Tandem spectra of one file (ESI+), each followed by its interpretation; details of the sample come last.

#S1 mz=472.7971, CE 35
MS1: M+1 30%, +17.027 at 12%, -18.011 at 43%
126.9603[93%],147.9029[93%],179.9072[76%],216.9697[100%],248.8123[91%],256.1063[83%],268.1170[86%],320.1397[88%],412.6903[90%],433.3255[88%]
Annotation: Likely inorganic or metal-containing ion. It comes off at 433 s.

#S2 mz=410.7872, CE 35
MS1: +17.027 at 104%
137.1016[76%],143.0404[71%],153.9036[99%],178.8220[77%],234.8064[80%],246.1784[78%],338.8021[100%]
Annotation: Likely inorganic or metal-containing ion. A better scan would help confirm this. It comes off at 432 s.

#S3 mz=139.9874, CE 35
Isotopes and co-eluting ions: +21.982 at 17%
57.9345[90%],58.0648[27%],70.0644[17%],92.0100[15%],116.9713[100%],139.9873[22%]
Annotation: Likely inorganic or metal-containing ion. A better scan would help confirm this. It comes off at 431 s.

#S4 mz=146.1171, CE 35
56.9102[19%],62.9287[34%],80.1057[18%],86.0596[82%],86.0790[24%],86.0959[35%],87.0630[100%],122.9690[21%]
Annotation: Mass differences fit C2H4O2 to 86.0959. The ion is C7H16NO2+. Some main peaks are unassigned, so the spectrum may be mixed. It comes off at 431 s.

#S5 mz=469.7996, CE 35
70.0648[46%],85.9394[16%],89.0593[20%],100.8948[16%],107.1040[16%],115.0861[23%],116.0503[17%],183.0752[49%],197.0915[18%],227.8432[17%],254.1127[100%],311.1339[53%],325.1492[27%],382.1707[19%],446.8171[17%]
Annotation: Likely inorganic or metal-containing ion. A better scan would help confirm this. The spectrum may be mixed. It comes off at 430 s.

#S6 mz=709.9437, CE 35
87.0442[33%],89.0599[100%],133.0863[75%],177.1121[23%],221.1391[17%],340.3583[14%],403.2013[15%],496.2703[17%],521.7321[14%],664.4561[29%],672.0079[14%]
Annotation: Unknown. The spectrum may be mixed. It comes off at 431 s.

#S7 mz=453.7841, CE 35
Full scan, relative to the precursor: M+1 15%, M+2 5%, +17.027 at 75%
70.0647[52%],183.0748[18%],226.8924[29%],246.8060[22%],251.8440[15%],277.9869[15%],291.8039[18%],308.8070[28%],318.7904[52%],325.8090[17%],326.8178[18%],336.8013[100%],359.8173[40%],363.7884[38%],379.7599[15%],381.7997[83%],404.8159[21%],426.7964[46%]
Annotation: Likely inorganic or metal-containing ion. It comes off at 432 s.

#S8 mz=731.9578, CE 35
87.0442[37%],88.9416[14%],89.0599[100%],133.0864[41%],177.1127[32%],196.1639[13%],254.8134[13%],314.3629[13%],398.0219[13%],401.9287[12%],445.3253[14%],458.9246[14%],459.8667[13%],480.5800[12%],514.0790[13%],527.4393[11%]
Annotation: Not annotated. The spectrum may be mixed. It comes off at 429 s.

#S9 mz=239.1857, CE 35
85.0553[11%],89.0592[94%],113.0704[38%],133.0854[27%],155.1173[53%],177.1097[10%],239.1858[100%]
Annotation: Tentative composition C12H23N4O+. A better scan would help confirm this. The spectrum may be mixed. It comes off at 429 s.

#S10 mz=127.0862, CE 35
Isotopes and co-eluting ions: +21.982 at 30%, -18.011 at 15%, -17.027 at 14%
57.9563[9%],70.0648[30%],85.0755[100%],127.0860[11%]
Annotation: Mass differences fit C2H2O to 85.0755. C6H11N2O+; most likely C6H10N2O as [M+H]+. No structure assigned. It comes off at 431 s.

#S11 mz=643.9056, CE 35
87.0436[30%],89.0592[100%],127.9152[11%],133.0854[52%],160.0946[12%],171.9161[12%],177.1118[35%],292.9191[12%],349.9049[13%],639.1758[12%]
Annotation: Not annotated. The spectrum may be mixed. It comes off at 434 s.

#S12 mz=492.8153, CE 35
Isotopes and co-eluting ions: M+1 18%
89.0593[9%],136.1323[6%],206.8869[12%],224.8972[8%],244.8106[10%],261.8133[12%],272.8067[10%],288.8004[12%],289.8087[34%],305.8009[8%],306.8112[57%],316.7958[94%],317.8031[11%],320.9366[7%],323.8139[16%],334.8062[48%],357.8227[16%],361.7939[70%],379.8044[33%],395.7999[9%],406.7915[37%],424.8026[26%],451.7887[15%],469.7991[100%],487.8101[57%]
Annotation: Likely inorganic or metal-containing ion. It comes off at 432 s.

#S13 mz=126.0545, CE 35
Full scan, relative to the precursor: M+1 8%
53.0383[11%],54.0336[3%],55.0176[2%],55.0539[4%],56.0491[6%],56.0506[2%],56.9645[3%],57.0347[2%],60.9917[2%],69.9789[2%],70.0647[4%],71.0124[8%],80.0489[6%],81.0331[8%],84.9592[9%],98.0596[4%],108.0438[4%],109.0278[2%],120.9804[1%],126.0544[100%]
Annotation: Mass differences fit H2O to 108.0438, CO to 98.0596, CH3NO to 81.0331, CH2O2 to 80.0489. C6H8NO2+; most likely C6H7NO2 as [M+H]+. No structure assigned. It comes off at 429 s.
Possible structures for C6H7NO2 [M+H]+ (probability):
- 7-methyl-4H-1,4-oxazepin-5-one, CC1=CC(=O)NC=CO1 9%
- 2-methyl-4H-1,4-oxazepin-5-one, CC1=CNC(=O)C=CO1 6%
- Cc1occc(=O)c1N (in silico) 4%
- 2-methyl-1,4-oxazepin-6-ol, CC1=CN=CC(O)=CO1 3%
- Cc1c(N)occc1=O (in silico) 3%
- something else 75%

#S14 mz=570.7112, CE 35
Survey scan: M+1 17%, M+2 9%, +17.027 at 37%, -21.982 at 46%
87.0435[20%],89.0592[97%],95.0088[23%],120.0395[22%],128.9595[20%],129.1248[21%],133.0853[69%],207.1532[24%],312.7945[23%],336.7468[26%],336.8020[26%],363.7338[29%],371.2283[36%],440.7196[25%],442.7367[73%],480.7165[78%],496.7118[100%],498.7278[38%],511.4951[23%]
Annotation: Likely inorganic or metal-containing ion. It comes off at 431 s.

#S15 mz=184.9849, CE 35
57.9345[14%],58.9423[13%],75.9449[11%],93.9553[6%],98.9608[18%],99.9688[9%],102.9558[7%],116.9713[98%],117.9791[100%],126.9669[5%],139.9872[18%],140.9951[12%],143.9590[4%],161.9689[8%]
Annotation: Likely inorganic or metal-containing ion. It comes off at 432 s.

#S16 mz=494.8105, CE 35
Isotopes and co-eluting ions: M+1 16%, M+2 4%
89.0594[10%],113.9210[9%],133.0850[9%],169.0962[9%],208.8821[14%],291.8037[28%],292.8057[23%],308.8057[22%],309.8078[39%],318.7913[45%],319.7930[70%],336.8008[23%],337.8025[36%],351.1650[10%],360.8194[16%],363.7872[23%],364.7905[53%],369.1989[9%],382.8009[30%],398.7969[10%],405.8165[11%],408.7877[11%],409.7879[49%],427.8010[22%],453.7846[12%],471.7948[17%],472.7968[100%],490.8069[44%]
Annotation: Likely inorganic or metal-containing ion. It comes off at 431 s.

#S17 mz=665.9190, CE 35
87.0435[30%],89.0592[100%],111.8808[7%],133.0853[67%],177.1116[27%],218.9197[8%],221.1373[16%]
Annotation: No annotation. The spectrum may be mixed. It comes off at 434 s.

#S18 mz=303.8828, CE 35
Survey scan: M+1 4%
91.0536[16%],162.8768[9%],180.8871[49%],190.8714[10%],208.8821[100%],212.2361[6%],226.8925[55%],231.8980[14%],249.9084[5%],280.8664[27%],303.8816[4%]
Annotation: Likely inorganic or metal-containing ion. It comes off at 431 s.

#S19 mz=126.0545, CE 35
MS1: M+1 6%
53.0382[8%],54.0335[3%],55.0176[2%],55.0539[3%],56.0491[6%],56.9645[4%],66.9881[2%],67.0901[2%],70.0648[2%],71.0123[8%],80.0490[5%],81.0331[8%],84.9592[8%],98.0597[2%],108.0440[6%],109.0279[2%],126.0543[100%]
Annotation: Mass differences fit H2O to 108.0440, CO to 98.0597, CH3NO to 81.0331, CH2O2 to 80.0490. C6H8NO2+; most likely C6H7NO2 as [M+H]+. No structure assigned. It comes off at 432 s.
Possible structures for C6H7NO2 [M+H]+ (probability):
- 2-methyl-4H-1,4-oxazepin-5-one, CC1=CNC(=O)C=CO1 5%
- 5-hydroxy-2-methyl-3H-pyridin-4-one, CC1=NC=C(O)C(=O)C1 4%
- 5-hydroxy-6-methyl-3H-pyridin-4-one, CC1=C(O)C(=O)CC=N1 3%
- something else 88%

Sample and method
Source: Homo sapiens
MS platform: Obitrap ID-X Tribrid
Sample metadata: decomposition stage: Fresh; material: tibial bone; clinical group: deceased body donor; method: HILIC, positive ESI, metabolomics; time: 2-10 days (fresh, pre-placement)
Title: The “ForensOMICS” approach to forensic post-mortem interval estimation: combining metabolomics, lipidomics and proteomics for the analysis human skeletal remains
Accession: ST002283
